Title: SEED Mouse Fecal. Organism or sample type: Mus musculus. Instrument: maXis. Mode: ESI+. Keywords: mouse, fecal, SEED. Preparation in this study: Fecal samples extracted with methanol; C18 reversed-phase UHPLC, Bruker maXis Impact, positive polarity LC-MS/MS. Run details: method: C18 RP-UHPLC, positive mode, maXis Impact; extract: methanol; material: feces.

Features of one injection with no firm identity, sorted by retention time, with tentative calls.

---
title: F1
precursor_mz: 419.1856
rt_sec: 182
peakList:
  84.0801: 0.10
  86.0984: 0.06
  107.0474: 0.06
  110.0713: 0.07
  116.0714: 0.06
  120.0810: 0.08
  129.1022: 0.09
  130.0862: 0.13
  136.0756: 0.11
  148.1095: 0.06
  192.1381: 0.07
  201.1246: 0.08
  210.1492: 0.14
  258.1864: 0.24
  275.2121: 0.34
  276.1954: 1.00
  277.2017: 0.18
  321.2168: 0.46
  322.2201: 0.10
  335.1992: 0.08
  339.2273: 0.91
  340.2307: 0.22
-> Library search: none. No confident formula. Precursor loses SO3 to 339.2273. Fragments with one fitting formula: 116.0714 C5H10NO2+, 86.0984 C5H12N+, 84.0801 C5H10N+.

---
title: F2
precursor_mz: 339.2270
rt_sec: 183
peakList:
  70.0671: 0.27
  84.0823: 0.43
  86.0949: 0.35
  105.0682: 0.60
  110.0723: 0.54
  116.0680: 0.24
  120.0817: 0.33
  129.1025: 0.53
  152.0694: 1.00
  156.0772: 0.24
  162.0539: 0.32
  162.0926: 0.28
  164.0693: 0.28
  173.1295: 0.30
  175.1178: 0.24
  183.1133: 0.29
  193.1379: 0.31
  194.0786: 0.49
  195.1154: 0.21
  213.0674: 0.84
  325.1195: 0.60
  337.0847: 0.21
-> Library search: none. No confident formula. Fragments with one fitting formula: 86.0949 C5H12N+, 84.0823 C5H10N+, 70.0671 C4H8N+. Often a marker: 86.0949 (leucine or isoleucine immonium), 84.0823 (lysine or pipecolate immonium), 70.0671 (proline immonium); isomers are possible.

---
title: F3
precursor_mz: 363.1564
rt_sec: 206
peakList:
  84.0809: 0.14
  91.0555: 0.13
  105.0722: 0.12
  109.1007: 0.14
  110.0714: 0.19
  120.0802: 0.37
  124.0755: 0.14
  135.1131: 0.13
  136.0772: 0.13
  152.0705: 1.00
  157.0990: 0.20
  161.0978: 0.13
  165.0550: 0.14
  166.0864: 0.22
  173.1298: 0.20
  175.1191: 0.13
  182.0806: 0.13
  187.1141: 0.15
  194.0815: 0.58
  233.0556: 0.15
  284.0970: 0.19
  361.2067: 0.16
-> Best ion formula, uncertain: C18H23N2O6+. A better scan would help confirm this. (p = 0.71).
Peak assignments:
- m/z 84.0809 C5H10N+
- m/z 91.0555 C7H7+
- m/z 109.1007 C8H13+
- m/z 120.0802 C8H10N+
- m/z 124.0755 C7H10NO+
- m/z 135.1131 C5H15N2O2+
- m/z 136.0772 C8H10NO+
- m/z 152.0705 C8H10NO2+
- m/z 157.0990 C7H13N2O2+
- m/z 161.0978 C11H13O+
- m/z 165.0550 C9H9O3+
- m/z 166.0864 C9H12NO2+
- m/z 173.1298 C8H17N2O2+
- m/z 182.0806 C9H12NO3+
- m/z 187.1141 C13H15O+
- m/z 194.0815 C10H12NO3+
- m/z 233.0556 C11H9N2O4+

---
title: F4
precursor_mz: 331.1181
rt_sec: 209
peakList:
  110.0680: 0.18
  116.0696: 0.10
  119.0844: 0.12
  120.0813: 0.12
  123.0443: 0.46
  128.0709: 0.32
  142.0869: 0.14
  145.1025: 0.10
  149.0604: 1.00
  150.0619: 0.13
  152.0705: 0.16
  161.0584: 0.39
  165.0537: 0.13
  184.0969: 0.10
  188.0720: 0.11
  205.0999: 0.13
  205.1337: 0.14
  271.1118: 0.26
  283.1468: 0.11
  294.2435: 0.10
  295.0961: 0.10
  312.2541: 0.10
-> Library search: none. No confident formula. Precursor loses 2 H2O to 295.0961. Fragments with one fitting formula: 116.0696 C5H10NO2+.

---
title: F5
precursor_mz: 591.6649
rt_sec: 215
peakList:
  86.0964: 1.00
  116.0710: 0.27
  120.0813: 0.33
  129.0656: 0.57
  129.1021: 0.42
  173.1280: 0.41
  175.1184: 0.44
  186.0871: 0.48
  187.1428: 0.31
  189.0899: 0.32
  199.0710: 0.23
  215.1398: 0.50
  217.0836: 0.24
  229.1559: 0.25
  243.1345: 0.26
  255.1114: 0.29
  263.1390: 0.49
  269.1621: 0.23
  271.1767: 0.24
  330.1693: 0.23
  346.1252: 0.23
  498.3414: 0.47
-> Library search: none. No confident formula. Fragments with one fitting formula: 116.0710 C5H10NO2+, 86.0964 C5H12N+.

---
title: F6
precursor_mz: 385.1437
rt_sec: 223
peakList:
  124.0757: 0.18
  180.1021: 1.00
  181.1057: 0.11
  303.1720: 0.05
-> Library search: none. Tentative formulas, best first: C17H25N2O6S+ (score 0.10, explains 88%).

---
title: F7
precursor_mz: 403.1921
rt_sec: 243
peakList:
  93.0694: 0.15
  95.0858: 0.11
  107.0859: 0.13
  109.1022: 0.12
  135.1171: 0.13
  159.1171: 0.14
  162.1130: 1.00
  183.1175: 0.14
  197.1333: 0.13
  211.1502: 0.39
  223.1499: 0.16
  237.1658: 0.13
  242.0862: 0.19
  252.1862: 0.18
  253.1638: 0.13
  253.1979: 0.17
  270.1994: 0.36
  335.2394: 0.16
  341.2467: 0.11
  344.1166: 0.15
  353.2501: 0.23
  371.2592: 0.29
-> Best ion formula, uncertain: C17H32NaO9+. A better scan would help confirm this. Much of the strong signal is not assigned to this ion.

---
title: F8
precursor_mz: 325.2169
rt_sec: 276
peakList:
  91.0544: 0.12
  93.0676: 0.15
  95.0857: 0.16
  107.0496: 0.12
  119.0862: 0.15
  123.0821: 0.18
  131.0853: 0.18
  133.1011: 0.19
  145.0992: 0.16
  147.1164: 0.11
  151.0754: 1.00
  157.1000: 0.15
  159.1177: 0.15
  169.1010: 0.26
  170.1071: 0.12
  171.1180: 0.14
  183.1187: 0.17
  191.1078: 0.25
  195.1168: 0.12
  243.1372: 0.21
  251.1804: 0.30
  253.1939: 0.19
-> Best ion formula, uncertain: C22H29O2+. (p = 0.84).
Peak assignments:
- m/z 91.0544 C7H7+
- m/z 95.0857 C7H11+
- m/z 107.0496 C7H7O+
- m/z 119.0862 C9H11+
- m/z 123.0821 C8H11O+
- m/z 131.0853 C10H11+
- m/z 133.1011 C10H13+
- m/z 147.1164 C11H15+
- m/z 151.0754 C9H11O2+
- m/z 157.1000 C12H13+
- m/z 159.1177 C12H15+
- m/z 169.1010 C13H13+
- m/z 171.1180 C13H15+
- m/z 183.1187 C14H15+
- m/z 191.1078 C12H15O2+
- m/z 195.1168 C15H15+
- m/z 243.1372 C16H19O2+
- m/z 251.1804 C19H23+
- m/z 253.1939 C19H25+
